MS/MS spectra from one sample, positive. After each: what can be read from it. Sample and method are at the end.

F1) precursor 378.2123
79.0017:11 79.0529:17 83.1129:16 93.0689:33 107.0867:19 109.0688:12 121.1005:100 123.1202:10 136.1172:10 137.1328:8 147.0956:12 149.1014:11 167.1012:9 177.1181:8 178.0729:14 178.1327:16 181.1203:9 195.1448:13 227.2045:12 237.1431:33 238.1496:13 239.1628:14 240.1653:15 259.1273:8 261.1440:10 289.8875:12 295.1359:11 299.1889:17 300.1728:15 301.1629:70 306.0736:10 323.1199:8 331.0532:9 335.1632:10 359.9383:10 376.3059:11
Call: Ion C17H32NO8+, likely [M+NH4]+ of C17H28O8; structure open. RT = 4.6 min

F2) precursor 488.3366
85.0163:3 110.0635:4 119.0830:4 121.0638:5[C8H9O+] 135.1187:3 137.0446:3[C4H9O5+] 149.0235:3[C8H5O3+] 149.1312:3[C11H17+] 159.1141:3 161.1369:21 165.0950:4 185.1313:3[C14H17+] 215.1836:3 225.0055:4 271.2039:16[C19H27O+] 285.1865:4 288.2196:3 299.2353:6[C21H31O+] 353.2489:3[C24H33O2+] 381.2791:11[C26H37O2+] 382.2760:4 396.7274:4 400.3029:4[C22H42NO5+ (loss of C7H4)] 410.3026:13 411.3070:3 412.3235:5 420.2499:4 428.3171:47[C27H42NO3+ (loss of C2H4O2)] 429.3168:14 430.3394:7 470.3352:4 471.3288:5 472.2616:6 472.3322:4 486.3296:4 488.3352:100[C29H46NO5+ precursor]
Call: Tentative composition C29H46NO5+. Class: Steroids and steroid derivatives. (p = 0.79). RT = 4.5 min

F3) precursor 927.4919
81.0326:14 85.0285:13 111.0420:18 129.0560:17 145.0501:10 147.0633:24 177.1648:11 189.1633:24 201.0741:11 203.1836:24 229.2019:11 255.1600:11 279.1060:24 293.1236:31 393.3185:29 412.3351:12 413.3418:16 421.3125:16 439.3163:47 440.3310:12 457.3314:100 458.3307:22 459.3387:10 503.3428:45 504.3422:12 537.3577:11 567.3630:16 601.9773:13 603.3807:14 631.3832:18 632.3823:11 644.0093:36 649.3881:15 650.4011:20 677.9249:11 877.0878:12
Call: Tentative composition C47H75O18+. A better scan would help confirm this. RT = 4.5 min

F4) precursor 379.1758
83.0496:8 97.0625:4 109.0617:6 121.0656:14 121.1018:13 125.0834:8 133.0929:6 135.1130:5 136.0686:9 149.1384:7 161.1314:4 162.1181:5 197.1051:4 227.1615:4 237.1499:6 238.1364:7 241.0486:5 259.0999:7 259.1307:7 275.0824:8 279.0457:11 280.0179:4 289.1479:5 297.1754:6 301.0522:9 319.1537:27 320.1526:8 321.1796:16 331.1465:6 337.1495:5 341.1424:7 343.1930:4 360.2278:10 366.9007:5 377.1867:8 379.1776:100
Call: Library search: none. Formula: undetermined. Precursor loses C2H4O2 to 319.1537. Small ions: 161.1314 C12H17+, 149.1384 C5H17N4O+, 121.1018 C9H13+, 121.0656 C8H9O+, 83.0496 C5H7O+. RT = 4.6 min

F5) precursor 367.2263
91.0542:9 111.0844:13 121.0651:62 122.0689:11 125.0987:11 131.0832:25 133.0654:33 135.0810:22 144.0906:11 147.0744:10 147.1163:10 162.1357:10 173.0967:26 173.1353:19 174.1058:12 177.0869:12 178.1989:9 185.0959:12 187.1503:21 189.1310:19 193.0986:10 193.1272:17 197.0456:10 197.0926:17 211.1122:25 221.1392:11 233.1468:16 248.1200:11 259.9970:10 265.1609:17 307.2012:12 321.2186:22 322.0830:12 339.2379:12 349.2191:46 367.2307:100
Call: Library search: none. Formula: undetermined. Small ions: 147.1163 C11H15+, 135.0810 C9H11O+, 121.0651 C8H9O+, 91.0542 C7H7+. RT = 4.6 min

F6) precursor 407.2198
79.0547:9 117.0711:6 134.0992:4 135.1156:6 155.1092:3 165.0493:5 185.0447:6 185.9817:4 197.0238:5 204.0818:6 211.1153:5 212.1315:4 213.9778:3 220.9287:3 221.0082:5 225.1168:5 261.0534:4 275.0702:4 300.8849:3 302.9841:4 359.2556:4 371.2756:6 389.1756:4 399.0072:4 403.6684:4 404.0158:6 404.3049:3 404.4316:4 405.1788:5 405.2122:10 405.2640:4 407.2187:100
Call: Tentative composition C24H32NaO4+. A better scan would help confirm this. RT = 4.6 min

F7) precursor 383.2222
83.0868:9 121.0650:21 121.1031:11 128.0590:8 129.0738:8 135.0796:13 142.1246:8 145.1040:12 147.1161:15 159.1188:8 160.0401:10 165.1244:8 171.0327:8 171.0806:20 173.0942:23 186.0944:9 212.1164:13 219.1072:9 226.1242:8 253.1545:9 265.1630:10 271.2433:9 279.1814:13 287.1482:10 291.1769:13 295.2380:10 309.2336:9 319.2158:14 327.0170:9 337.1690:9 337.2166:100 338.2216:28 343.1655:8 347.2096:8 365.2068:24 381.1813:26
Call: Ion formula C24H31O4+; adduct and structure open. RT = 4.6 min

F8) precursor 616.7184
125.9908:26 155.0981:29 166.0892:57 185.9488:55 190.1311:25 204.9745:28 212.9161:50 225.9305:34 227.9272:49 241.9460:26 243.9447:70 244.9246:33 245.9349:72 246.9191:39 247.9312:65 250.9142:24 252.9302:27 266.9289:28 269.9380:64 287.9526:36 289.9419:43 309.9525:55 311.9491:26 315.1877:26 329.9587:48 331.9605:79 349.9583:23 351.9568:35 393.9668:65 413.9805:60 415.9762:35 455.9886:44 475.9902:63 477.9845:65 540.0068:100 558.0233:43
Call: Reads as inorganic or metal-containing ion. A better scan would help confirm this. (p = 0.78). RT = 4.6 min

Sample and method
Organism: Homo sapiens
Instrument: maXis impact HD
Study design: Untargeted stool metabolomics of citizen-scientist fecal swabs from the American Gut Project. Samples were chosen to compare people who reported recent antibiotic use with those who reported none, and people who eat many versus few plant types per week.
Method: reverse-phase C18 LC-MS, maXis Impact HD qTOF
Extract: 90% ethanol-water
Material: stool (fecal swab)
Title: American Gut Phase 1 - Metabolomics
Tags: human, stool, fecal, metabolome
